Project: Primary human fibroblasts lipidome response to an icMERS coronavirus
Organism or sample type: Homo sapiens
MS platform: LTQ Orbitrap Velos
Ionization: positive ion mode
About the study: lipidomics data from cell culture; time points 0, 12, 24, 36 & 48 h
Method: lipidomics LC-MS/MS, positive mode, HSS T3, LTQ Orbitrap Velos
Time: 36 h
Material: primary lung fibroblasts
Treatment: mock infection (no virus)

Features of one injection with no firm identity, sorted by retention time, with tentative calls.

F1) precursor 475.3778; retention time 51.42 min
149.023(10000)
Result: Likely formula C30H50O4 ([M+H]+, ion C30H51O4+). Class: Benzene and substituted derivatives. A better scan would help confirm this. Confidence 0.90.
Assigned peaks: 149.023 C8H5O3+
Structure candidates for C30H50O4 [M+H]+, most likely first: Diundecyl phthalate, CCCCCCCCCCCOC(=O)c1ccccc1C(=O)OCCCCCCCCCCC (0.29); bis(9-methyldecyl) benzene-1,2-dicarboxylate, CC(C)CCCCCCCCOC(=O)c1ccccc1C(=O)OCCCCCCCCC(C)C (0.10); 2-docosoxycarbonylbenzoic acid, CCCCCCCCCCCCCCCCCCCCCCOC(=O)c1ccccc1C(=O)O (0.07); 1-O-decyl 2-O-dodecyl benzene-1,2-dicarboxylate, CCCCCCCCCCCCOC(=O)c1ccccc1C(=O)OCCCCCCCCCC (0.04); diundecan-2-yl benzene-1,2-dicarboxylate, CCCCCCCCCC(C)OC(=O)c1ccccc1C(=O)OC(C)CCCCCCCCC (0.04); none of these (0.46)

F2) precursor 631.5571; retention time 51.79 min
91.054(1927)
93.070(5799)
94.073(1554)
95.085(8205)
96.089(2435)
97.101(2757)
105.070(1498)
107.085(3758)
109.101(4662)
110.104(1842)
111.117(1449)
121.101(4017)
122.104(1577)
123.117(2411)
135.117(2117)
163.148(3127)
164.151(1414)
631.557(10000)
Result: Low-mass fragments fit 163.148 C12H19+, 135.117 C10H15+, 123.117 C9H15+, 121.101 C9H13+, 111.117 C8H15+, 109.101 C8H13+, 107.085 C8H11+, 105.070 C8H9+, 97.101 C7H13+, 95.085 C7H11+, 93.070 C7H9+, 91.054 C7H7+. Possible markers: 91.054 (benzyl or tropylium). Candidate ion formulas, none certain: C41H76O2P+ (75% of fragment height). The first would be C41H75O2P as [M+H]+.

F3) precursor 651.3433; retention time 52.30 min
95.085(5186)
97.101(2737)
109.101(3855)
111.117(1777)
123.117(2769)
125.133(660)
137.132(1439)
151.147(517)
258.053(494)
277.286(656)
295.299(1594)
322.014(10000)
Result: Low-mass fragments fit 137.132 C10H17+, 123.117 C9H15+, 111.117 C8H15+, 109.101 C8H13+, 97.101 C7H13+, 95.085 C7H11+.

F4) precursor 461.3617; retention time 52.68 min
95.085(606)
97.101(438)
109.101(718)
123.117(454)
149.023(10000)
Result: Likely formula C29H48O4 ([M+H]+, ion C29H49O4+). Class: Benzene and substituted derivatives. Confidence 0.90.
Assigned peaks: 95.085 C7H11+; 97.101 C7H13+; 109.101 C8H13+; 123.117 C9H15+; 149.023 C8H5O3+
Structure candidates for C29H48O4 [M+H]+, most likely first: 1-O-decyl 2-O-undecyl benzene-1,2-dicarboxylate, CCCCCCCCCCCOC(=O)c1ccccc1C(=O)OCCCCCCCCCC (0.19); 2-henicosoxycarbonylbenzoic acid, CCCCCCCCCCCCCCCCCCCCCOC(=O)c1ccccc1C(=O)O (0.07); 1-O-decyl 2-O-(9-methyldecyl) benzene-1,2-dicarboxylate, CCCCCCCCCCOC(=O)c1ccccc1C(=O)OCCCCCCCCC(C)C (0.03); none of these (0.71)

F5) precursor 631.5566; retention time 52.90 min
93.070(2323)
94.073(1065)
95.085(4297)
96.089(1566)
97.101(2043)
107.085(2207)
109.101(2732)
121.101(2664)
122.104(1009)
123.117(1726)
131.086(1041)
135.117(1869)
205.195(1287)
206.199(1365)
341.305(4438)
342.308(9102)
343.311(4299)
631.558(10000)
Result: Low-mass fragments fit 135.117 C10H15+, 131.086 C10H11+, 123.117 C9H15+, 121.101 C9H13+, 109.101 C8H13+, 107.085 C8H11+, 97.101 C7H13+, 95.085 C7H11+, 93.070 C7H9+.

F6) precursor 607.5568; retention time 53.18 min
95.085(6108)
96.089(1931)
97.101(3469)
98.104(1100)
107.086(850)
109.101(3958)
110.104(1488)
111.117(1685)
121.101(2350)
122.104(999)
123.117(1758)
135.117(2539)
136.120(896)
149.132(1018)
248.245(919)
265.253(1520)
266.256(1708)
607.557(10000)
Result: Low-mass fragments fit 149.132 C11H17+, 135.117 C10H15+, 123.117 C9H15+, 121.101 C9H13+, 111.117 C8H15+, 109.101 C8H13+, 107.086 C8H11+, 97.101 C7H13+, 95.085 C7H11+.

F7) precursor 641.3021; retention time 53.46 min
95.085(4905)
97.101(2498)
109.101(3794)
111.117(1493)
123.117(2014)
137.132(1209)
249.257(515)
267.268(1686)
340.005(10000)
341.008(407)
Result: Low-mass fragments fit 137.132 C10H17+, 123.117 C9H15+, 111.117 C8H15+, 109.101 C8H13+, 97.101 C7H13+, 95.085 C7H11+.

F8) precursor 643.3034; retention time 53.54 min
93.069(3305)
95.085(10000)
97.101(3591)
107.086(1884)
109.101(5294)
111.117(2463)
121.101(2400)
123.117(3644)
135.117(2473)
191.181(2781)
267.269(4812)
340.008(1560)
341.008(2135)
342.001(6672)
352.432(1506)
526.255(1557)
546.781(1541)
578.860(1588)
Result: Low-mass fragments fit 135.117 C10H15+, 123.117 C9H15+, 121.101 C9H13+, 111.117 C8H15+, 109.101 C8H13+, 107.086 C8H11+, 97.101 C7H13+, 95.085 C7H11+, 93.069 C7H9+.

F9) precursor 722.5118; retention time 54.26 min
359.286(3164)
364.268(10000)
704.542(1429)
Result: The ion is C41H73NO7P+. A better scan would help confirm this.

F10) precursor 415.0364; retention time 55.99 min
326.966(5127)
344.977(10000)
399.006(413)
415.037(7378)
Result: Reads as inorganic or metal-containing ion. Confidence 0.80.

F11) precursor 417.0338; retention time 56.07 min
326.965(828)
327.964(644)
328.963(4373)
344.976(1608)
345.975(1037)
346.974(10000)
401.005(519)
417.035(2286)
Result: Reads as inorganic or metal-containing ion. Confidence 0.80.

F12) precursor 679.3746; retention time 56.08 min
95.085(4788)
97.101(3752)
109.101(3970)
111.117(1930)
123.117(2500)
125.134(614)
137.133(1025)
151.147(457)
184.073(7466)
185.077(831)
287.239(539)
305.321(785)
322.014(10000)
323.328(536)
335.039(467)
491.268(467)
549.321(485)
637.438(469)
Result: Low-mass fragments fit 137.133 C10H17+, 123.117 C9H15+, 111.117 C8H15+, 109.101 C8H13+, 97.101 C7H13+, 95.085 C7H11+.

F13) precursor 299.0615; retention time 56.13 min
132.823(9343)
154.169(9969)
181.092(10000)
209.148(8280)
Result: Tentatively Quinalphos, CCOP(=S)(OCC)Oc1cnc2ccccc2n1 or a related isomer (C12H15N2O3PS, [M+H]+).

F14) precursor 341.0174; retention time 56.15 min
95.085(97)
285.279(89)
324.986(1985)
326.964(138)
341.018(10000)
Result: Candidate ion formulas, none certain: C14H14ClN2O2S2+ (66% of fragment height).

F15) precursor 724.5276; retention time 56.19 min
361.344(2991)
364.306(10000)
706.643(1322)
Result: The ion is C41H75NO7P+. A better scan would help confirm this.

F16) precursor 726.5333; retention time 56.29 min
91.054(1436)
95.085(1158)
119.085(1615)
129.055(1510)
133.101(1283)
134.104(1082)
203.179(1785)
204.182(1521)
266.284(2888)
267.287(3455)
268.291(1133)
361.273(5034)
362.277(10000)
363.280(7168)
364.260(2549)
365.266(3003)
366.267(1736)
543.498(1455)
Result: Tentative composition C41H75NO7P+. The selected precursor is its M+2 isotope peak. Confidence 0.62.

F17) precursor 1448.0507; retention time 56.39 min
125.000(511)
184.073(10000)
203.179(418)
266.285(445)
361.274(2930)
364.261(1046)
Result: Likely the lipid PE O-36:5 (C41H74NO7P, [2M+H]+). Another ion of the same compound would help confirm this. Confidence 0.89.
Assigned peaks: 125.000 C2H6O4P+; 184.073 C5H15NO4P+; 203.179 C15H23+; 266.285 C18H36N+; 361.274 C23H37O3+; 364.261 C18H39NO4P+

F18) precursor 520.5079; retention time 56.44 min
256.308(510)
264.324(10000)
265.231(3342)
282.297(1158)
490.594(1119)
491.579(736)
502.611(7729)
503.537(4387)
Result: The ion is C34H66NO2+. A better scan would help confirm this. Some main peaks are unassigned, so the spectrum may be mixed.

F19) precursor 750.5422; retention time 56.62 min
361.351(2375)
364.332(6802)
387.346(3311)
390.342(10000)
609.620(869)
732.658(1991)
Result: The ion is C43H77NO7P+. Class: Glycerophospholipids. A better scan would help confirm this. Confidence 0.96.
Assigned peaks: 387.346 C23H47O4+

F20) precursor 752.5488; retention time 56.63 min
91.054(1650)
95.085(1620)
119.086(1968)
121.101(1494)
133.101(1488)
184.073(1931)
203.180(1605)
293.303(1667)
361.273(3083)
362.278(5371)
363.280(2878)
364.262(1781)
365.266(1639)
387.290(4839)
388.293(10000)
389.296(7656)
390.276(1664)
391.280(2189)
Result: Tentative composition C43H77NO7P+. Class: Glycerophospholipids. The selected precursor is its M+2 isotope peak. Confidence 0.86.

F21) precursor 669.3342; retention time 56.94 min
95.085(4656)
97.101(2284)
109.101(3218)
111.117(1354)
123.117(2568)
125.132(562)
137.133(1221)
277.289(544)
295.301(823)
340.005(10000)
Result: Low-mass fragments fit 137.133 C10H17+, 125.132 C9H17+, 123.117 C9H15+, 111.117 C8H15+, 109.101 C8H13+, 97.101 C7H13+, 95.085 C7H11+.

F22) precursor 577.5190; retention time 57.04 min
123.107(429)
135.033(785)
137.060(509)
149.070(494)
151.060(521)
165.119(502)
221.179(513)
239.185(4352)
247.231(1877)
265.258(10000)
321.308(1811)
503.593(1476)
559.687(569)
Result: Tentative composition C37H69O4+. A better scan would help confirm this.

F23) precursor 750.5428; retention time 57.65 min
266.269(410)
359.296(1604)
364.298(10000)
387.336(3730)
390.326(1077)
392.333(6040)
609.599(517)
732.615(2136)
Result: The ion is C43H77NO7P+. A better scan would help confirm this.

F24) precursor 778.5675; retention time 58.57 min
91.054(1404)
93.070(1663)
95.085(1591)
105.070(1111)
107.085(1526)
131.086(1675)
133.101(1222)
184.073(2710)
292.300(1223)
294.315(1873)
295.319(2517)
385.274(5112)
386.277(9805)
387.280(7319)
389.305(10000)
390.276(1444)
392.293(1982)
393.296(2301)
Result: Low-mass fragments fit 133.101 C10H13+, 131.086 C10H11+, 107.085 C8H11+, 105.070 C8H9+, 95.085 C7H11+, 93.070 C7H9+, 91.054 C7H7+.

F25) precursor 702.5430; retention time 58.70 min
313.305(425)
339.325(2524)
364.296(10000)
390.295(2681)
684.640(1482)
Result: The ion is C39H77NO7P+. Class: Glycerophospholipids. A better scan would help confirm this. Confidence 0.97.
Assigned peaks: 339.325 C22H43O2+; 364.296 C23H40O3+•
